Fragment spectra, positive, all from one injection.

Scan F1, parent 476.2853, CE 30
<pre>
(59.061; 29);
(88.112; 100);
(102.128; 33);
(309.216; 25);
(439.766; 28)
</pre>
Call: Small ions: 102.128 C6H16N+, 88.112 C5H14N+, 59.061 C2H7N2+. No confident formula. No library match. The spectrum may be mixed. Observed at 19.7 min.

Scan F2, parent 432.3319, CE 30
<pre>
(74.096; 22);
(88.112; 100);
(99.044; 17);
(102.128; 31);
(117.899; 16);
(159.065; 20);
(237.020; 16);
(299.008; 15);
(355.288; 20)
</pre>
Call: Tentative composition C23H46NO6+. This spectrum alone may not be enough to confirm it. Estimated probability 0.67. The spectrum may be mixed. Observed at 19.7 min.
Assigned peaks: m/z 159.065 C7H11O4+; m/z 99.044 C5H7O2+

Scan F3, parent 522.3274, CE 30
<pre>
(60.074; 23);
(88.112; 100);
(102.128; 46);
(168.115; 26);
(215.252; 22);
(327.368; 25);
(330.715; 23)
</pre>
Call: Small ions: 102.128 C6H16N+, 88.112 C5H14N+. Formula candidates: C25H48NO10+, score 0.24. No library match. The spectrum may be mixed. Observed at 19.7 min.

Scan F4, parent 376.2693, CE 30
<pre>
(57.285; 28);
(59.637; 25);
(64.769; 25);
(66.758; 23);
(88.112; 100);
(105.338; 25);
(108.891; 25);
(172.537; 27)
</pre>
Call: Tentative composition C19H38NO6+. A better scan would help confirm this. Some main peaks are unassigned, so the spectrum may be mixed. The spectrum may be mixed. Observed at 19.7 min.

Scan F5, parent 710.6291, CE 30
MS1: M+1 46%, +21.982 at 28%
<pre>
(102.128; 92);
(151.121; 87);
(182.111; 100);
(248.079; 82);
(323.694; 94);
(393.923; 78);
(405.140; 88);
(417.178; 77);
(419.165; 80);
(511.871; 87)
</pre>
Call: The ion is C43H84NO6+. A better scan would help confirm this. Some main peaks are unassigned, so the spectrum may be mixed. Observed at 19.7 min.

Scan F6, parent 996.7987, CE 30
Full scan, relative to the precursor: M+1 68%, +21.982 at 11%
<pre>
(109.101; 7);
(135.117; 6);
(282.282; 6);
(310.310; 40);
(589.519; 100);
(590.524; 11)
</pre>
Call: Tentatively CCCCCC=CCC=CCCCCCCCC(=O)OC(COC(=O)CCCCCCCCCCCCCCCC)COP(=O)(O)OCCNC(=O)CCCCCCCCCCCCCCCCC or a related isomer (C58H110NO9P, [M+H]+). Class: Glycerophospholipids. Estimated probability 0.53. Observed at 19.7 min.
Structure candidates for C58H110NO9P [M+H]+, most likely first: CCCCCC=CCC=CCCCCCCCC(=O)OC(COC(=O)CCCCCCCCCCCCCCCC)COP(=O)(O)OCCNC(=O)CCCCCCCCCCCCCCCCC 0.19; CCCCCC=CCC=CCCCCCCCC(=O)OCC(COP(=O)(O)OCCNC(=O)CCCCCCCCCCCCCCCCC)OC(=O)CCCCCCCCCCCCCCCC 0.13; not listed 0.68
Assigned peaks: m/z 589.519 C38H69O4+; m/z 310.310 C20H40NO+; m/z 135.117 C10H15+; m/z 109.101 C8H13+

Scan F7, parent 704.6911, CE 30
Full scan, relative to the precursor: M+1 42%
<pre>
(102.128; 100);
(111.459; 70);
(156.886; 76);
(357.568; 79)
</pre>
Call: Tentative composition C46H90NO3+. A better scan would help confirm this. Some main peaks are unassigned, so the spectrum may be mixed. Observed at 19.7 min.

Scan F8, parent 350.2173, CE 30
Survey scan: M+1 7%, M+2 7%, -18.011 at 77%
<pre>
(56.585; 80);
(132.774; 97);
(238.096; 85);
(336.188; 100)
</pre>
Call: Tentative composition C16H32NO7+. Another ion of the same compound would help confirm this. Some main peaks are unassigned, so the spectrum may be mixed. Observed at 19.7 min.

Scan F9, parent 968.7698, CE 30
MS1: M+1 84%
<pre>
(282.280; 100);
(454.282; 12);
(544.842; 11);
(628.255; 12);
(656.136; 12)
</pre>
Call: Tentative composition C63H102NO6+. Observed at 19.7 min.

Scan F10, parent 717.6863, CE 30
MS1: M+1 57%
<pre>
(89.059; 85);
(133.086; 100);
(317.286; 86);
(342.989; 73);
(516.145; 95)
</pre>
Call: Tentative composition C46H89N2O3+. Another ion of the same compound would help confirm this. Observed at 19.7 min.

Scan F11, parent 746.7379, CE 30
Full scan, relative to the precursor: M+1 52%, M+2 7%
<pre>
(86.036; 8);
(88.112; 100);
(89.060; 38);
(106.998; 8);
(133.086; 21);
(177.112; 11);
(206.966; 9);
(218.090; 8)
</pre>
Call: Tentative composition C49H96NO3+. A better scan would help confirm this. Estimated probability 0.74. Observed at 19.7 min.
Assigned peaks: m/z 88.112 C5H14N+

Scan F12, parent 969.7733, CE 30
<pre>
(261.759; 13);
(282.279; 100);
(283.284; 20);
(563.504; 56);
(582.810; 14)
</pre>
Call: Tentative composition C63H102NO6+. What was isolated is the M+1 isotope of that ion. Estimated probability 0.88. Observed at 19.7 min.

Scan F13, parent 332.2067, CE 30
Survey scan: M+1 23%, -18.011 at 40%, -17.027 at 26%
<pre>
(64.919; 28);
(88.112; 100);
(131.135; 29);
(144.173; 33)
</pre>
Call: Tentative composition C16H30NO6+. A better scan would help confirm this. Estimated probability 0.85. Observed at 19.7 min.
Assigned peaks: m/z 88.112 C5H14N+

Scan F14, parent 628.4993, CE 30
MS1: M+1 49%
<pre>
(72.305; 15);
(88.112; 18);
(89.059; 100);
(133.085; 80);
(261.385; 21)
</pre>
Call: Ion C32H70NO10+, likely [M+NH4]+ of C32H66O10; structure open. Class: Organooxygen compounds. Estimated probability 0.72. Observed at 19.7 min.
Structure candidates for C32H66O10 [M+NH4]+, most likely first: CCCCCCCCCCCCCCOCCOCCOCCOCCOCCOCCOCCOCCOCCO 0.26; CCCCCCCCOCCOCCOCCOCCOCCOCCOCCOCCOCCOCCCCCC 0.07; CCCCCCCOCCOCCOCCOCCOCCOCCOCCOCCOCCOCCCCCCC 0.05; not listed 0.62
Assigned peaks: m/z 133.085 C6H13O3+; m/z 89.059 C4H9O2+

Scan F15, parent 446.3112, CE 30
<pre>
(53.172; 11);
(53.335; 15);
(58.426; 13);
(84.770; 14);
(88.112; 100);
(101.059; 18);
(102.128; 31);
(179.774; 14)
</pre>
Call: Tentative composition C23H44NO7+. A better scan would help confirm this. Estimated probability 0.72. The spectrum may be mixed. Observed at 19.7 min.
Assigned peaks: m/z 102.128 C6H16N+; m/z 101.059 C5H9O2+; m/z 88.112 C5H14N+

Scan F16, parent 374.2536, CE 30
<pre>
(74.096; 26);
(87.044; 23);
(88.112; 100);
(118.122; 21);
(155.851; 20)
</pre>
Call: Tentative composition C19H36NO6+. Estimated probability 0.85. The spectrum may be mixed. Observed at 19.7 min.
Assigned peaks: m/z 118.122 C6H16NO+; m/z 88.112 C5H14N+; m/z 87.044 C4H7O2+; m/z 74.096 C4H12N+

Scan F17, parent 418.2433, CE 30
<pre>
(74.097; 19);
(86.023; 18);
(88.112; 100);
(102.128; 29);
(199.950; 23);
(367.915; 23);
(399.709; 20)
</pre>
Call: Small ions: 102.128 C6H16N+, 88.112 C5H14N+, 74.097 C4H12N+. Formula candidates: C20H36NO8+, score 0.56. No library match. The spectrum may be mixed. Observed at 19.7 min.

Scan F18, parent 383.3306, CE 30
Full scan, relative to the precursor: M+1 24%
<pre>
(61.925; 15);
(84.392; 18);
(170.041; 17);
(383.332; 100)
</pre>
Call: Tentative composition C27H43O+. A better scan would help confirm this. Observed at 19.7 min.

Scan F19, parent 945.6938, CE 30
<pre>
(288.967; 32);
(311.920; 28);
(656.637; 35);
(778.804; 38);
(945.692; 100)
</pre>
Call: The ion is C61H94NaO6+. A better scan would help confirm this. Observed at 19.7 min.

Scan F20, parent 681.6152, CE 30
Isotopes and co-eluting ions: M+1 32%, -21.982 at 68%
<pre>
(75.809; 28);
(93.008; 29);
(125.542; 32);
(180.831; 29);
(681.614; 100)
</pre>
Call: The ion is C44H82NaO3+. Another ion of the same compound would help confirm this. Some main peaks are unassigned, so the spectrum may be mixed. Observed at 19.7 min.

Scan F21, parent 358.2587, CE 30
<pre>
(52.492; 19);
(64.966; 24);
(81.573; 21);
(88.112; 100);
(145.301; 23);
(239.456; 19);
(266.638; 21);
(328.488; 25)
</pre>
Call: Tentative composition C19H36NO5+. Another ion of the same compound would help confirm this. Some main peaks are unassigned, so the spectrum may be mixed. The spectrum may be mixed. Observed at 19.7 min.

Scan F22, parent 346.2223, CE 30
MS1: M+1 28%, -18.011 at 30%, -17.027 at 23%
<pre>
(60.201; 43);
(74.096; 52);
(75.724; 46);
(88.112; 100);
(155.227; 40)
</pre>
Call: Tentative composition C17H32NO6+. A better scan would help confirm this. Estimated probability 0.88. Observed at 19.8 min.
Structure candidates for C17H28O6 [M+NH4]+, most likely first: CCCCCCCCCCC(C(=O)O)C1(C(=O)O)CCC(=O)O1 0.21; not listed 0.79
Assigned peaks: m/z 88.112 C5H14N+; m/z 74.096 C4H12N+

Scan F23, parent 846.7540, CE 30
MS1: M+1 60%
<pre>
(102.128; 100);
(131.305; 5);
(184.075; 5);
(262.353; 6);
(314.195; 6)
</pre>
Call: The ion is C53H100NO6+. Estimated probability 0.90. Observed at 19.8 min.
Assigned peaks: m/z 184.075 C12H10NO+; m/z 102.128 C6H16N+

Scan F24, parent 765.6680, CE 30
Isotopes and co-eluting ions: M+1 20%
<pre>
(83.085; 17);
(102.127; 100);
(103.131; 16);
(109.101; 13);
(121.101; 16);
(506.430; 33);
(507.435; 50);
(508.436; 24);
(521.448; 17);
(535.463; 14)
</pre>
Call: Small ions: 121.101 C9H13+, 109.101 C8H13+, 102.127 C6H16N+, 83.085 C6H11+. No confident formula. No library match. Observed at 19.8 min.

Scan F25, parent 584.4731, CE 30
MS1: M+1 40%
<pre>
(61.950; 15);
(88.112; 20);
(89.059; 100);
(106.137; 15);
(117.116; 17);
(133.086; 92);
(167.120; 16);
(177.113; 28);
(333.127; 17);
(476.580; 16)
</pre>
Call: Tentatively CCCCCCCCCCCCCCOCCOCCOCCOCCOCCOCCOCCOCCO or a related isomer (C30H62O9, [M+NH4]+). A better scan would help confirm this. Estimated probability 0.50. Observed at 19.8 min.
Structure candidates for C30H62O9 [M+NH4]+, most likely first: CCCCCCCCCCCCCCOCCOCCOCCOCCOCCOCCOCCOCCO 0.29; not listed 0.71
Assigned peaks: m/z 133.086 C6H13O3+; m/z 89.059 C4H9O2+

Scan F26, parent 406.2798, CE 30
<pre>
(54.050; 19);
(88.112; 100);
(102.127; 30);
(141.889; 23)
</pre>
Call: Tentative composition C20H40NO7+. Another ion of the same compound would help confirm this. Estimated probability 0.81. The spectrum may be mixed. Observed at 19.8 min.
Assigned peaks: m/z 102.127 C6H16N+; m/z 88.112 C5H14N+

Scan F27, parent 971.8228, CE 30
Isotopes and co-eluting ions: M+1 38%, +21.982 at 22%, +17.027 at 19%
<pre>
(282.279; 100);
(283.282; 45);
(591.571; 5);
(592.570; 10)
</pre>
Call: Tentatively CCCCC=CCCCCCCCC(=O)OC(COCCCCCCCCCCCCCCCCCCCCCC)COP(=O)(O)OCCNC(=O)CCCCCCCCCCCCCCC or a related isomer (C57H112NO8P, [M+H]+). Class: Glycerophospholipids. What was isolated is the M+1 isotope of that ion. Estimated probability 0.51. Observed at 19.8 min.

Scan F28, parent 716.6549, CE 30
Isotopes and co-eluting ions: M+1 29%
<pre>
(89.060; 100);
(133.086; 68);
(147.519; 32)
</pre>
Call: Tentatively the lipid Cer 44:1;O3 (C44H87NO4, [M+Na]+). Another ion of the same compound would help confirm this. Estimated probability 0.56. Observed at 19.8 min.

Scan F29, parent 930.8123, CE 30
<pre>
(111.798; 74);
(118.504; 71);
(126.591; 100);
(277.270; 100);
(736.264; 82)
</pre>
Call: The ion is C58H108NO7+. A better scan would help confirm this. Some main peaks are unassigned, so the spectrum may be mixed. The spectrum may be mixed. Observed at 19.8 min.

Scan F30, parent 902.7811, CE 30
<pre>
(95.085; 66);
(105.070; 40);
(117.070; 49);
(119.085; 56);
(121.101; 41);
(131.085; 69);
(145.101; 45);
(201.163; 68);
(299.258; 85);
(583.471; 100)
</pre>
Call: Small ions: 145.101 C11H13+, 131.085 C10H11+, 121.101 C9H13+, 119.085 C9H11+, 117.070 C9H9+, 105.070 C8H9+, 95.085 C7H11+. No confident formula. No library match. The spectrum may be mixed. Observed at 19.8 min.

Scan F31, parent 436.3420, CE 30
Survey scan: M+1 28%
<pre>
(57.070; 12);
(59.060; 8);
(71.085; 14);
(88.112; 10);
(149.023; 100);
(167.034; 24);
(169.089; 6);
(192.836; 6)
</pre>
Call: Ion C26H46NO4+, likely [M+NH4]+ of C26H42O4; structure open. Class: Benzene and substituted derivatives. Estimated probability 0.91. Observed at 19.8 min.
Structure candidates for C26H42O4 [M+NH4]+, most likely first: Dinonyl phthalate, CCCCCCCCCOC(=O)c1ccccc1C(=O)OCCCCCCCCC 0.11; Octyl decyl phthalate, CCCCCCCCCCOC(=O)c1ccccc1C(=O)OCCCCCCCC 0.05; 1-O-heptyl 2-O-undecyl benzene-1,2-dicarboxylate, CCCCCCCCCCCOC(=O)c1ccccc1C(=O)OCCCCCCC 0.04; bis(2-ethylheptyl) benzene-1,2-dicarboxylate, CCCCCC(CC)COC(=O)c1ccccc1C(=O)OCC(CC)CCCCC 0.03; not listed 0.77
Assigned peaks: m/z 167.034 C8H7O4+; m/z 149.023 C8H5O3+; m/z 71.085 C5H11+; m/z 57.070 C4H9+

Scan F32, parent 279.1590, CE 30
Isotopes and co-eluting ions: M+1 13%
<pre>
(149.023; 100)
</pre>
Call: The ion is C16H23O4+. A better scan would help confirm this. Estimated probability 0.98. Observed at 19.8 min.
Structure candidates for C16H22O4 [M+H]+, most likely first: Diisobutyl phthalate, CC(C)COC(=O)c1ccccc1C(=O)OCC(C)C 0.23; Octyl hydrogen phthalate, CCCCCCCCOC(=O)c1ccccc1C(=O)O 0.05; Dibutyl phthalate, CCCCOC(=O)c1ccccc1C(=O)OCCCC 0.04; not listed 0.68
Assigned peaks: m/z 149.023 C8H5O3+ (loss of C8H18O)

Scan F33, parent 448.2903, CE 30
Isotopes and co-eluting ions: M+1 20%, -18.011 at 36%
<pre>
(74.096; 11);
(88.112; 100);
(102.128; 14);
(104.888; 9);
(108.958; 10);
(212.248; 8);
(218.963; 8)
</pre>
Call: Small ions: 102.128 C6H16N+, 88.112 C5H14N+, 74.096 C4H12N+. Formula candidates: C22H42NO8+, score 0.73. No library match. Observed at 19.8 min.

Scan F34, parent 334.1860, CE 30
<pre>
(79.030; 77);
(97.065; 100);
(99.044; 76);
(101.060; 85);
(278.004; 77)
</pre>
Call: Tentative composition C15H28NO7+. A better scan would help confirm this. Estimated probability 0.88. The spectrum may be mixed. Observed at 19.8 min.
Assigned peaks: m/z 101.060 C5H9O2+; m/z 99.044 C5H7O2+; m/z 97.065 C6H9O+

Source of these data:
Organism or sample type: Caenorhabditis elegans
Instrument: Thermo Orbitrap ID-X Tribrid
Medium: NGM plates with OP50, 51 mM NaCl
Genotype: osm-8(dr170) mutant
Time: day 1 adult
Material: whole worms (day 1 adults)
Method: positive mode lipidomics, C18
Sample: sample source: C.Elegans tissue
Title: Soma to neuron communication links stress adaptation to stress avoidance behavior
